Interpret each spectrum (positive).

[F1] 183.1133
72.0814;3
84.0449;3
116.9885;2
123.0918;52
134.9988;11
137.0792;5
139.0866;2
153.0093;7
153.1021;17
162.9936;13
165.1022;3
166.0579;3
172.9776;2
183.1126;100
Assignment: Best ion formula, uncertain: C9H15N2O2+. tR 18 s.
Annotated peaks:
- 72.0814 C4H10N+ (C5H5NO2 lost)
- 84.0449 C4H6NO+ (C5H9NO lost)
- 123.0918 C7H11N2+ (C2H4O2 lost)
- 153.1021 C8H13N2O+ (CH2O lost)
- 165.1022 C9H13N2O+ (H2O lost)
- 183.1126 precursor

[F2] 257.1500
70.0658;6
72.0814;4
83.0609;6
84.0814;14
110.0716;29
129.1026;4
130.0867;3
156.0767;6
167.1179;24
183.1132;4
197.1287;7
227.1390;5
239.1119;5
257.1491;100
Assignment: Best ion formula, uncertain: C12H21N2O4+. This scan alone may not settle the call. tR 20 s.
Annotated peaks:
- 70.0658 C4H8N+ (C8H13NO4 lost)
- 72.0814 C4H10N+ (C8H11NO4 lost)
- 83.0609 C4H7N2+ (C8H14O4 lost)
- 84.0814 C5H10N+ (C7H11NO4 lost)
- 129.1026 C6H13N2O+ (C6H8O3 lost)
- 130.0867 C6H12NO2+ (C6H9NO2 lost)
- 167.1179 C9H15N2O+ (C3H6O3 lost)
- 183.1132 C9H15N2O2+ (C3H6O2 lost)
- 197.1287 C10H17N2O2+ (C2H4O2 lost)
- 227.1390 C11H19N2O3+ (CH2O lost)
- 257.1491 precursor

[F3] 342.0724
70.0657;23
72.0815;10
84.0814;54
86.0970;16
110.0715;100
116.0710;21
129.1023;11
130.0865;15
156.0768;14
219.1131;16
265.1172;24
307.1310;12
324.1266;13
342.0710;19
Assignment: Low-mass fragments fit 156.0768 C6H10N3O2+, 130.0865 C6H12NO2+, 129.1023 C6H13N2O+, 116.0710 C5H10NO2+, 110.0715 C5H8N3+, 86.0970 C5H12N+, 84.0814 C5H10N+, 72.0815 C4H10N+, 70.0657 C4H8N+. Often a marker: 110.0715 (histidine immonium), 86.0970 (leucine or isoleucine immonium), 84.0814 (lysine or pipecolate immonium); isomers are possible. tR 22 s.

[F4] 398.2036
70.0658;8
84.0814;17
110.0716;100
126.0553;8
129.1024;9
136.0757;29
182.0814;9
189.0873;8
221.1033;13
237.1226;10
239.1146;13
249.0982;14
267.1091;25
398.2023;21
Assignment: Tentatively CC(C)CC(NC(=O)C(CCC(=O)O)NC(=O)C(N)Cc1cnc[nH]1)C(=O)O or a related isomer (C17H27N5O6, [M+H]+). Likely class: Polypeptides. tR 29 s.
Annotated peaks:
- 70.0658 C4H8N+
- 84.0814 C5H10N+
- 110.0716 C5H8N3+
- 126.0553 C6H8NO2+
- 129.1024 C6H13N2O+
- 136.0757 C8H10NO+
- 182.0814 C9H12NO3+
- 189.0873 C7H13N2O4+
- 221.1033 C10H13N4O2+ (C7H15NO4 lost)
- 239.1146 C10H15N4O3+ (C7H13NO3 lost)
- 249.0982 C11H13N4O3+ (C6H15NO3 lost)
- 267.1091 C11H15N4O4+ (C6H13NO2 lost)
- 398.2023 precursor

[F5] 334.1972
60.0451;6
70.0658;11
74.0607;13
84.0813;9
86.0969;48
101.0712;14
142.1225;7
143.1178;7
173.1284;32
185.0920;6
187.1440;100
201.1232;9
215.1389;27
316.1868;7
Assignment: Tentatively Leu-Thr-Thr, CC(C)CC(N)C(=O)NC(C(=O)NC(C(=O)O)C(C)O)C(C)O or a related isomer (C14H27N3O6, [M+H]+). tR 30 s.
Candidates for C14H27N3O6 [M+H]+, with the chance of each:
- Leu-Thr-Thr, CC(C)CC(N)C(=O)NC(C(=O)NC(C(=O)O)C(C)O)C(C)O 0.28
- Ile-Thr-Thr, CCC(C)C(N)C(=O)NC(C(=O)NC(C(=O)O)C(C)O)C(C)O 0.08
- none of these 0.64
Annotated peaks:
- 60.0451 C2H6NO+
- 70.0658 C4H8N+
- 74.0607 C3H8NO+
- 84.0813 C5H10N+
- 86.0969 C5H12N+
- 101.0712 C4H9N2O+
- 142.1225 C8H16NO+ (C6H12N2O5 lost)
- 143.1178 C7H15N2O+ (C7H13NO5 lost)
- 173.1284 C8H17N2O2+ (C6H11NO4 lost)
- 185.0920 C8H13N2O3+ (C6H15NO3 lost)
- 187.1440 C9H19N2O2+ (C5H9NO4 lost)
- 201.1232 C9H17N2O3+ (C5H11NO3 lost)
- 215.1389 C10H19N2O3+ (C4H9NO3 lost)
- 316.1868 C14H26N3O5+ (H2O lost)

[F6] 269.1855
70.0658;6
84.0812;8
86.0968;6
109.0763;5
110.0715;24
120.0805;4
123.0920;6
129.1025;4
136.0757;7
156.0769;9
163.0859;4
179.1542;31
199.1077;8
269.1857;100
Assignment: Best ion formula, uncertain: C14H25N2O3+. tR 33 s.
Annotated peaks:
- 70.0658 C4H8N+ (C10H17NO3 lost)
- 84.0812 C5H10N+ (C9H15NO3 lost)
- 86.0968 C5H12N+ (C9H13NO3 lost)
- 109.0763 C6H9N2+ (C8H16O3 lost)
- 120.0805 C8H10N+ (C6H15NO3 lost)
- 123.0920 C7H11N2+ (C7H14O3 lost)
- 129.1025 C6H13N2O+ (C8H12O2 lost)
- 136.0757 C8H10NO+ (C6H15NO2 lost)
- 179.1542 C11H19N2+ (C3H6O3 lost)
- 199.1077 C9H15N2O3+ (C5H10 lost)
- 269.1857 precursor

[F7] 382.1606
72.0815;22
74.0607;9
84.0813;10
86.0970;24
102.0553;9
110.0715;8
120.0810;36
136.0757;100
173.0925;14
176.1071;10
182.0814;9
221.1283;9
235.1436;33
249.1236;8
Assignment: Tentatively Ala-Glu-Tyr, CC(N)C(=O)NC(CCC(=O)O)C(=O)NC(Cc1ccc(O)cc1)C(=O)O or a related isomer (C17H23N3O7, [M+H]+). tR 36 s.
Candidates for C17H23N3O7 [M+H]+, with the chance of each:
- Ala-Glu-Tyr, CC(N)C(=O)NC(CCC(=O)O)C(=O)NC(Cc1ccc(O)cc1)C(=O)O 0.11
- none of these 0.89
Annotated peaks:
- 72.0815 C4H10N+
- 74.0607 C3H8NO+
- 84.0813 C5H10N+
- 86.0970 C5H12N+
- 102.0553 C4H8NO2+
- 110.0715 C5H8N3+
- 120.0810 C8H10N+
- 136.0757 C8H10NO+
- 173.0925 C7H13N2O3+
- 176.1071 C11H14NO+
- 182.0814 C9H12NO3+
- 221.1283 C12H17N2O2+ (C5H7NO5 lost)
- 235.1436 C13H19N2O2+ (C4H5NO5 lost)
- 249.1236 C13H17N2O3+ (C4H7NO4 lost)

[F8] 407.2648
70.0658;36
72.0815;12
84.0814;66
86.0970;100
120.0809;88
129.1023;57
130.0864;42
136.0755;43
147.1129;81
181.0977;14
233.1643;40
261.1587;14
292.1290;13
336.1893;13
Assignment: Tentatively FIK, CCC(C)C(NC(=O)C(N)Cc1ccccc1)C(=O)NC(CCCCN)C(=O)O or a related isomer (C21H34N4O4, [M+H]+). Likely class: Polypeptides. tR 36 s.
Candidates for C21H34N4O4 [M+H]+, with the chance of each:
- phenylalanylleucyllysine, CC(C)CC(NC(=O)C(N)Cc1ccccc1)C(=O)NC(CCCCN)C(=O)O 0.19
- FIK, CCC(C)C(NC(=O)C(N)Cc1ccccc1)C(=O)NC(CCCCN)C(=O)O 0.13
- leucylphenylalanyllysine, CC(C)CC(N)C(=O)NC(Cc1ccccc1)C(=O)NC(CCCCN)C(=O)O 0.03
- none of these 0.65
Annotated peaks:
- 70.0658 C4H8N+
- 72.0815 C4H10N+
- 84.0814 C5H10N+
- 86.0970 C5H12N+
- 120.0809 C8H10N+
- 129.1023 C6H13N2O+
- 130.0864 C6H12NO2+
- 136.0755 C8H10NO+
- 147.1129 C6H15N2O2+
- 181.0977 C9H13N2O2+
- 233.1643 C14H21N2O+ (C7H14N2O3 lost)
- 292.1290 C14H18N3O4+ (C7H17N lost)

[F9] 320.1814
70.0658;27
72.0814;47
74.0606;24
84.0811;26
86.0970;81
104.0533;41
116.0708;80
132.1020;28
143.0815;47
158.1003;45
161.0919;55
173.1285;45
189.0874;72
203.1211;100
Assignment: Ion C13H26N3O6+, likely [M+H]+ of C13H25N3O6; structure open. Likely class: Carboxylic acids and derivatives. tR 36 s.
Candidates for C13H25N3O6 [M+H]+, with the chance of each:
- Ser-Thr-Ile, CCC(C)C(NC(=O)C(NC(=O)C(N)CO)C(C)O)C(=O)O 0.11
- Ser-Thr-Leu, CC(C)CC(NC(=O)C(NC(=O)C(N)CO)C(C)O)C(=O)O 0.09
- none of these 0.80
Annotated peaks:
- 70.0658 C4H8N+
- 72.0814 C4H10N+
- 74.0606 C3H8NO+
- 84.0811 C5H10N+
- 86.0970 C5H12N+
- 116.0708 C5H10NO2+
- 132.1020 C6H14NO2+ (C7H12N2O4 lost)
- 143.0815 C6H11N2O2+ (C7H15NO4 lost)
- 161.0919 C6H13N2O3+ (C7H13NO3 lost)
- 173.1285 C8H17N2O2+ (C5H9NO4 lost)
- 189.0874 C7H13N2O4+ (C6H13NO2 lost)

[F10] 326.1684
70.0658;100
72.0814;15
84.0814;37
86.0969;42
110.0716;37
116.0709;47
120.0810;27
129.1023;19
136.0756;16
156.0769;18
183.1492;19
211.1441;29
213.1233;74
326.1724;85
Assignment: Low-mass fragments fit 156.0769 C6H10N3O2+, 129.1023 C6H13N2O+, 120.0810 C8H10N+, 116.0709 C5H10NO2+, 110.0716 C5H8N3+, 86.0969 C5H12N+, 84.0814 C5H10N+, 72.0814 C4H10N+, 70.0658 C4H8N+. Often a marker: 120.0810 (phenylalanine immonium), 110.0716 (histidine immonium), 86.0969 (leucine or isoleucine immonium); isomers are possible. Ranked ion formulas (unconfirmed): C13H25N3NaO5+ (score 0.13, explains 93%). tR 37 s.

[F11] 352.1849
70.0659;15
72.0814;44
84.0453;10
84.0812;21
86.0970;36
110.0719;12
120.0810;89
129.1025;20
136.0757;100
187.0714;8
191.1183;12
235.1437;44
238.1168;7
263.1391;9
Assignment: Tentatively Tyr-Val-Ala, CC(NC(=O)C(NC(=O)C(N)Cc1ccc(O)cc1)C(C)C)C(=O)O or a related isomer (C17H25N3O5, [M+H]+). tR 37 s.
Candidates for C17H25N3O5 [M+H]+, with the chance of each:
- Tyr-Val-Ala, CC(NC(=O)C(NC(=O)C(N)Cc1ccc(O)cc1)C(C)C)C(=O)O 0.13
- Tyr-Ala-Val, CC(NC(=O)C(N)Cc1ccc(O)cc1)C(=O)NC(C(=O)O)C(C)C 0.12
- Val-Tyr-Ala, CC(NC(=O)C(Cc1ccc(O)cc1)NC(=O)C(N)C(C)C)C(=O)O 0.03
- none of these 0.72
Annotated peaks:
- 70.0659 C4H8N+
- 72.0814 C4H10N+
- 84.0453 C4H6NO+
- 84.0812 C5H10N+
- 86.0970 C5H12N+
- 110.0719 C5H8N3+
- 120.0810 C8H10N+
- 129.1025 C6H13N2O+
- 136.0757 C8H10NO+
- 187.0714 C7H11N2O4+ (C10H15NO lost)
- 191.1183 C11H15N2O+ (C6H11NO4 lost)
- 235.1437 C13H19N2O2+ (C4H7NO3 lost)
- 263.1391 C14H19N2O3+ (C3H7NO2 lost)

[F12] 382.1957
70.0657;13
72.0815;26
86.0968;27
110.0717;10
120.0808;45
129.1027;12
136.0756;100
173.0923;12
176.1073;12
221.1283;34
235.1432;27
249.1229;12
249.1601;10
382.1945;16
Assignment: Tentatively Tyr-Leu-Ser, CC(C)CC(NC(=O)C(N)Cc1ccc(O)cc1)C(=O)NC(CO)C(=O)O or a related isomer (C18H27N3O6, [M+H]+). tR 38 s.
Annotated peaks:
- 70.0657 C4H8N+
- 72.0815 C4H10N+
- 86.0968 C5H12N+
- 110.0717 C5H8N3+
- 120.0808 C8H10N+
- 129.1027 C6H13N2O+
- 136.0756 C8H10NO+
- 173.0923 C7H13N2O3+
- 176.1073 C11H14NO+
- 221.1283 C12H17N2O2+ (C6H11NO4 lost)
- 249.1229 C13H17N2O3+ (C5H11NO3 lost)
- 249.1601 C14H21N2O2+ (C4H7NO4 lost)
- 382.1945 precursor

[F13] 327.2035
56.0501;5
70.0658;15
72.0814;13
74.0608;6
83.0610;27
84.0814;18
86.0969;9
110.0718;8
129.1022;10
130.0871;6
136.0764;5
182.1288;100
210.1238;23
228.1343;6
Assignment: Low-mass fragments fit 136.0764 C8H10NO+, 130.0871 C6H12NO2+, 129.1022 C6H13N2O+, 86.0969 C5H12N+, 84.0814 C5H10N+, 83.0610 C4H7N2+, 74.0608 C3H8NO+, 72.0814 C4H10N+, 70.0658 C4H8N+, 56.0501 C3H6N+. Often a marker: 84.0814 (lysine or pipecolate immonium), 70.0658 (proline immonium); isomers are possible. tR 40 s.

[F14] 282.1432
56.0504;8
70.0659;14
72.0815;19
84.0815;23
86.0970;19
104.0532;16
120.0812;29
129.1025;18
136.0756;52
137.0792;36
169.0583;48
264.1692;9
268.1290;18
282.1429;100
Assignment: Best ion formula, uncertain: C11H21N3NaO4+. Another ion of the same compound would help confirm this. tR 42 s.
Annotated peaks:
- 56.0504 C3H6N+
- 70.0659 C4H8N+
- 72.0815 C4H10N+
- 84.0815 C5H10N+ (C6H11N2NaO4 lost)
- 86.0970 C5H12N+ (C6H9N2NaO4 lost)
- 120.0812 C8H10N+ (C3H11N2NaO4 lost)
- 129.1025 C6H13N2O+ (C5H8NNaO3 lost)
- 136.0756 C8H10NO+ (C3H11N2NaO3 lost)
- 169.0583 C5H10N2NaO3+ (C6H11NO lost)
- 282.1429 precursor

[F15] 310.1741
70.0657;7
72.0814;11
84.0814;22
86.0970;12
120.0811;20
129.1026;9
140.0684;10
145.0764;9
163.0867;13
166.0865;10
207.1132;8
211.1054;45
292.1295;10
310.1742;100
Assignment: Ion C13H25N3NaO4+, likely [M+Na]+ of C13H25N3O4; structure open. This scan alone may not settle the call. tR 45 s.
Candidates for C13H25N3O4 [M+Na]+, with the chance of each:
- Gly-Ile-Val, CCC(C)C(NC(=O)CN)C(=O)NC(C(=O)O)C(C)C 0.11
- Gly-Leu-Val, CC(C)CC(NC(=O)CN)C(=O)NC(C(=O)O)C(C)C 0.04
- Ile-Gly-Val, CCC(C)C(N)C(=O)NCC(=O)NC(C(=O)O)C(C)C 0.03
- none of these 0.82
Annotated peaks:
- 70.0657 C4H8N+
- 72.0814 C4H10N+
- 84.0814 C5H10N+
- 86.0970 C5H12N+
- 120.0811 C8H10N+ (C5H15N2NaO4 lost)
- 129.1026 C6H13N2O+ (C7H12NNaO3 lost)
- 140.0684 C5H11NNaO2+ (C8H14N2O2 lost)
- 145.0764 C9H9N2+ (C4H16NNaO4 lost)
- 163.0867 C9H11N2O+ (C4H14NNaO3 lost)
- 166.0865 C9H12NO2+ (C4H13N2NaO2 lost)
- 207.1132 C11H15N2O2+ (C2H10NNaO2 lost)
- 211.1054 C8H16N2NaO3+ (C5H9NO lost)
- 310.1742 precursor

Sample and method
Source: Homo sapiens
Mass spectrometer: Q Exactive
Study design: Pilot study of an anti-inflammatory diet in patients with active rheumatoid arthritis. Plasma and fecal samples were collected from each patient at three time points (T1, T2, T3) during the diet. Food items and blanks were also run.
Material: feces
Time: visit T1
Clinical group: rheumatoid arthritis
Treatment: anti-inflammatory diet
Method: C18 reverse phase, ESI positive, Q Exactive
Extract: methanol-water (1:1)
Title: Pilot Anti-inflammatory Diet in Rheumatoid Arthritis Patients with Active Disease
Keywords: rheumatoid arthritis, diet
